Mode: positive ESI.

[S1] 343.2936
81.0670 (6), 136.0706 (25), 137.0658 (25), 141.1027 (6, C7H13N2O+), 183.1772 (19), 184.0665 (6), 240.2433 (100)
Interpretation: Ion formula probably C19H39N2O3+. Likely class: Carboxylic acids and derivatives. A better scan would help confirm this. Estimated probability 0.84. Elutes at 166 s.

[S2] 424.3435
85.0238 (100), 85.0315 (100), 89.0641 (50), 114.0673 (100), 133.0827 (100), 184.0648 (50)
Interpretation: Ion formula probably C25H46NO4+. A better scan would help confirm this. Some main peaks are unassigned, so the spectrum may be mixed. Elutes at 165 s.

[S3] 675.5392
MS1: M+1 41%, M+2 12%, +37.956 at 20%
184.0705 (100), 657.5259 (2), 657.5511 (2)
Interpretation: The ion is C37H76N2O6P+. A better scan would help confirm this. Elutes at 167 s.

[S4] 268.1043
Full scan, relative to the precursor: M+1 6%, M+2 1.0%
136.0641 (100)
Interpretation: [M+H]+ of C10H13N5O4, probably Adenosine, Nc1ncnc2c1ncn2C1OC(CO)C(O)C1O. A better scan would help confirm this. Estimated probability 0.73. Elutes at 165 s.
Ranked candidates for C10H13N5O4 [M+H]+: Adenosine, Nc1ncnc2c1ncn2C1OC(CO)C(O)C1O 73% | none of these 27%

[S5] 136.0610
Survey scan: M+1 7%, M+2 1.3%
55.0330 (4), 65.0130 (7, C3HN2+ (loss of C2H5N3)), 67.0317 (9), 77.0109 (4), 82.0340 (2), 82.0454 (2), 92.0216 (27), 94.0343 (7), 94.0438 (11), 94.0602 (2), 108.0815 (2), 109.0083 (2), 109.0523 (7), 119.0352 (100, C5H3N4+ (loss of NH3)), 136.0641 (39)
Interpretation: The ion is C5H6N5+. Likely class: Imidazopyrimidines. A better scan would help confirm this. Estimated probability 0.98. Elutes at 165 s.

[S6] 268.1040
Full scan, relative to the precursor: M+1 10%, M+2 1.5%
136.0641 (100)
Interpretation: [M+H]+ of C10H13N5O4, probably Adenosine, Nc1ncnc2c1ncn2C1OC(CO)C(O)C1O. A better scan would help confirm this. Estimated probability 0.73. Elutes at 166 s.
Ranked candidates for C10H13N5O4 [M+H]+: Adenosine, Nc1ncnc2c1ncn2C1OC(CO)C(O)C1O 73% | none of these 27%

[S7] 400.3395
57.0707 (3), 60.0786 (10), 71.0833 (3), 85.0276 (100, C4H5O2+), 136.0641 (56), 144.1014 (4), 239.2272 (5), 239.2402 (5), 341.2603 (10), 400.3404 (35, C23H46NO4+ (precursor))
Interpretation: The ion is C23H46NO4+. Likely class: Fatty Acyls. A better scan would help confirm this. Estimated probability 0.98. Elutes at 166 s.

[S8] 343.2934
57.0676 (3), 58.0666 (3), 71.0893 (3), 85.1041 (3), 95.0907 (8), 109.1038 (3), 114.0643 (3), 136.0511 (5), 165.1559 (3), 183.1622 (3), 183.1812 (8), 184.0705 (3), 240.2305 (100, C15H30NO+), 241.1134 (3)
Interpretation: The ion is C19H39N2O3+. Likely class: Carboxylic acids and derivatives. A better scan would help confirm this. Estimated probability 0.98. Elutes at 167 s.

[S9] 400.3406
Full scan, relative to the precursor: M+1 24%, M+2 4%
57.0718 (3), 60.0786 (7), 85.0276 (100, C4H5O2+), 95.0810 (3), 97.0962 (3), 144.0964 (4), 144.1065 (4), 239.2251 (4), 239.2381 (4, C16H31O+), 341.2734 (9)
Interpretation: The ion is C23H46NO4+. A better scan would help confirm this. Estimated probability 0.97. Elutes at 163 s.

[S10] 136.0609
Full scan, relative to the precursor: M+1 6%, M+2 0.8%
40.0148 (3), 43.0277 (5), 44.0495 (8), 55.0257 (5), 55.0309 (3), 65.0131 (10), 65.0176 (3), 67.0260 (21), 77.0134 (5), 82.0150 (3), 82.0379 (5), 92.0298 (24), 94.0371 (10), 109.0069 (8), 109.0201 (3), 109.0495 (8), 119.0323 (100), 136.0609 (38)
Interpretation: The ion is C5H6N5+. A better scan would help confirm this. Elutes at 167 s.

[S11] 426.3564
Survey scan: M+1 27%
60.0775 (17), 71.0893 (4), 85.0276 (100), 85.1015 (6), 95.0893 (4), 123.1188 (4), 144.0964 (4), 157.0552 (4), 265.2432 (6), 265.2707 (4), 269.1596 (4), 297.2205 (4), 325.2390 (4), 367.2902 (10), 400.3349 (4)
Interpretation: Small ions: 85.1015 C6H13+. Tentative formulas, best first: C25H48NO4+, score 0.46. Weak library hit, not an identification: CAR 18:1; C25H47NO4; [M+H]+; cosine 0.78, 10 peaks. Elutes at 163 s.

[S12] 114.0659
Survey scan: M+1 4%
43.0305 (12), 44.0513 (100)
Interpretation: The ion is C4H8N3O+. Possibly formed in the source. Some main peaks are unassigned, so the spectrum may be mixed. Elutes at 163 s.

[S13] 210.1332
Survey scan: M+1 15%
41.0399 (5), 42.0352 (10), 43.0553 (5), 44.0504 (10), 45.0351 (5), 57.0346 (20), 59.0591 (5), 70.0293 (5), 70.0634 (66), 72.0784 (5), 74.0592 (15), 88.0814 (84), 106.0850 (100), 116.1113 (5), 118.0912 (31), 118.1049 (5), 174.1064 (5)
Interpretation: [M+H]+ of C8H19NO5, probably bis-tris, OCCN(CCO)C(CO)(CO)CO. Elutes at 166 s.

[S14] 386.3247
60.0775 (16), 85.0276 (100, C4H5O2+), 91.0510 (16), 137.0577 (16), 225.2242 (16), 325.3229 (31), 386.3259 (31, C22H44NO4+ (precursor))
Interpretation: Ion formula probably C22H44NO4+. Likely class: Fatty Acyls. Estimated probability 0.55. Elutes at 165 s.

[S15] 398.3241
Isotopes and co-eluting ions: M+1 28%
57.0294 (2), 60.0786 (9), 67.0559 (4), 69.0334 (4, C4H5O+), 71.0834 (2), 81.0734 (4), 83.0836 (4), 85.0277 (100, C4H5O2+), 97.0312 (4), 100.0751 (6, C5H10NO+), 136.0642 (88), 144.0981 (6), 157.0483 (4, C7H9O4+), 215.0731 (4), 237.2191 (4, C16H29O+), 255.1637 (4), 268.2545 (4), 339.2570 (11)
Interpretation: The ion is C23H44NO4+. Likely class: Fatty Acyls. A better scan would help confirm this. Estimated probability 0.94. Elutes at 167 s.

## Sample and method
Sample origin: Homo sapiens
Mass spectrometer: ABI Sciex 6600 TripleTOF
Sample: strain: PLC/PRF/5 (PLC) hepatocellular carcinoma cell line; material: Cultured cells; genotype: circLARP2 knockout; chromatography: HILIC; ACQUITY UPLC BEH Amide (100 x 2.1mm,1.7um)
Data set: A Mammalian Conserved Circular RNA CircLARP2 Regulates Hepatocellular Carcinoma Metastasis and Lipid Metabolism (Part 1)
